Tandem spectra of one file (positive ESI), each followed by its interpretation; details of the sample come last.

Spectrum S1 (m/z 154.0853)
154.085 / 999 (C8H12NO2+ precursor)
136.075 / 298 (C8H10NO+ (H2O lost))
126.090 / 382 (C7H12NO+ (CO lost))
126.054 / 275 (C6H8NO2+ (C2H4 lost))
110.059 / 210 (C6H8NO+ (C2H4O lost))
108.080 / 632 (C7H10N+ (CH2O2 lost))
108.043 / 296 (C6H6NO+ (C2H6O lost))
98.060 / 178 (C5H8NO+ (C3H4O lost))
94.064 / 306 (C6H8N+ (C2H4O2 lost))
84.080 / 179 (C5H10N+ (C3H2O2 lost))
84.052 / 253
83.072 / 263
83.048 / 295 (C5H7O+ (C3H5NO lost))
82.065 / 200 (C5H8N+ (C3H4O2 lost))
80.049 / 474 (C5H6N+ (C3H6O2 lost))
70.065 / 189 (C4H8N+ (C4H4O2 lost))
68.049 / 247 (C4H6N+ (C4H6O2 lost))
67.054 / 206 (C5H7+ (C3H5NO2 lost))
56.964 / 222
55.934 / 160
55.054 / 376 (C4H7+ (C4H5NO2 lost))
55.017 / 186 (C3H3O+ (C5H9NO lost))
Interpretation: Ion formula probably C8H12NO2+. Estimated probability 0.89. RT = 1.8 min

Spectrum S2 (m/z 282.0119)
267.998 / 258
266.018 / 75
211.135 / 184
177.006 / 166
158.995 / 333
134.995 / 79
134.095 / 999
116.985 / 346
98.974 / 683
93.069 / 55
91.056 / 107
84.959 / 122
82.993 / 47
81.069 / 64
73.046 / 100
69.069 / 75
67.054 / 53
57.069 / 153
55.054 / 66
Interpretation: Low-mass fragments fit 81.069 C6H9+, 69.069 C5H9+, 67.054 C5H7+, 57.069 C4H9+, 55.054 C4H7+. RT = 2.1 min

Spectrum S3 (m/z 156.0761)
141.068 / 54
138.074 / 50
128.070 / 105
126.090 / 55
114.054 / 48 (C5H8NO2+ (CH2N2 lost))
111.086 / 147
110.095 / 115
110.070 / 999 (C5H8N3+ (CH2O2 lost))
110.059 / 140
96.044 / 59 (C5H6NO+ (CH4N2O lost))
95.060 / 92 (C5H7N2+ (CH3NO2 lost))
93.044 / 153 (C5H5N2+ (CH5NO2 lost))
84.080 / 54 (C5H10N+ (CN2O2 lost))
83.060 / 239 (C4H7N2+ (C2H3NO2 lost))
82.064 / 143 (C5H8N+ (CH2N2O2 lost))
82.052 / 67
72.044 / 69 (C3H6NO+ (C3H4N2O lost))
70.065 / 158 (C4H8N+ (C2H2N2O2 lost))
68.049 / 87 (C4H6N+ (C2H4N2O2 lost))
56.964 / 82
56.049 / 75 (C3H6N+)
55.054 / 66 (C4H7+)
Interpretation: [M+H]+ of C6H9N3O2; best candidate, uncertain: histidine, NC(Cc1c[nH]cn1)C(=O)O. Class: Carboxylic acids and derivatives. Estimated probability 0.54. RT = 1.2 min.
Ranked candidates for C6H9N3O2 [M+H]+: histidine, NC(Cc1c[nH]cn1)C(=O)O: 54%; not listed: 46%

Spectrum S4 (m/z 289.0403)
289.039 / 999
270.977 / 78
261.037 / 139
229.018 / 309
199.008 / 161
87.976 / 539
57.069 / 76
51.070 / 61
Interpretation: Neutral losses: C2H4O2 to 229.018. Low-mass fragments fit 57.069 C4H9+. RT = 1.9 min

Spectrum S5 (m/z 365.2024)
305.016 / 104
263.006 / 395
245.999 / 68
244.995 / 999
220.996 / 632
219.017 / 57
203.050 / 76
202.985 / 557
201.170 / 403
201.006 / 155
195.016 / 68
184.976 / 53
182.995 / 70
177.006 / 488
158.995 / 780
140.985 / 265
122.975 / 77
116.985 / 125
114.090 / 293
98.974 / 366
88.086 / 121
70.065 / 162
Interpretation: Low-mass fragments fit 114.090 C6H12NO+, 88.086 C3H10N3+, 70.065 C4H8N+. Often a marker: 70.065 (proline immonium); isomers are possible. RT = 1.6 min

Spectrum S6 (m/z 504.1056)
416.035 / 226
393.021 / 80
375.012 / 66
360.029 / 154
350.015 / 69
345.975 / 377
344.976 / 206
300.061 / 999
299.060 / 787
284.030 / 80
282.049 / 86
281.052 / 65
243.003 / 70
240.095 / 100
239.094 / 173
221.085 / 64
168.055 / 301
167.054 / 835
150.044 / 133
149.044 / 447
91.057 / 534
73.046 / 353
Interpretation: Reads as siloxane background ion. Estimated probability 0.95. RT = 2.3 min

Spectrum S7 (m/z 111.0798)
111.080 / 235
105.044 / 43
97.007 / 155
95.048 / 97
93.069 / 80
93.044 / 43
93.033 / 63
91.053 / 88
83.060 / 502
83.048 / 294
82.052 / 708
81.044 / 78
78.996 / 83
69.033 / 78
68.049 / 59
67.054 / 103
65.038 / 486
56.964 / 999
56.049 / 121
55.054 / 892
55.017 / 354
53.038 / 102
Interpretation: Ion C7H11O+, likely [M+H]+ of C7H10O; structure open. RT = 2.6 min

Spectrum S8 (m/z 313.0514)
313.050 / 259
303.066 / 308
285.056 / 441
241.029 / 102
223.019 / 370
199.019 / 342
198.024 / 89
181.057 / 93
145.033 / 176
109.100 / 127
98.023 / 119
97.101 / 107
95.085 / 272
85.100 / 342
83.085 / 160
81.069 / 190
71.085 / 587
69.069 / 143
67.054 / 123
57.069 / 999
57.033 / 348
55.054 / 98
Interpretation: Candidate ion formulas, none certain: C9H17N2O6S2+, score 0.54. Top candidate: [M+H]+ of C9H16N2O6S2. If C9H17N2O6S2+: fragments: 285.056 C8H17N2O5S2+, 241.029 C6H13N2O4S2+, 223.019 C6H11N2O3S2+, 199.019 C4H11N2O3S2+, 198.024 C5H12NO3S2+, 109.100 C8H13+, 98.023 C4H4NO2+, 97.101 C7H13+, 95.085 C7H11+, 85.100 C6H13+, 83.085 C6H11+, 81.069 C6H9+, 71.085 C5H11+, 69.069 C5H9+, 67.054 C5H7+, 57.069 C4H9+, 57.033 C3H5O+, 55.054 C4H7+. Neutral losses: CO to 285.056. RT = 1.9 min

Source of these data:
Sample origin: Homo sapiens
MS platform: Orbitrap Fusion Lumos
Sample: material: plasma (NIST RM 8231 suite); method: C18 HSS T3, positive mode; group: suite 1 material A; extract: cold ethanol protein precipitation
Dataset: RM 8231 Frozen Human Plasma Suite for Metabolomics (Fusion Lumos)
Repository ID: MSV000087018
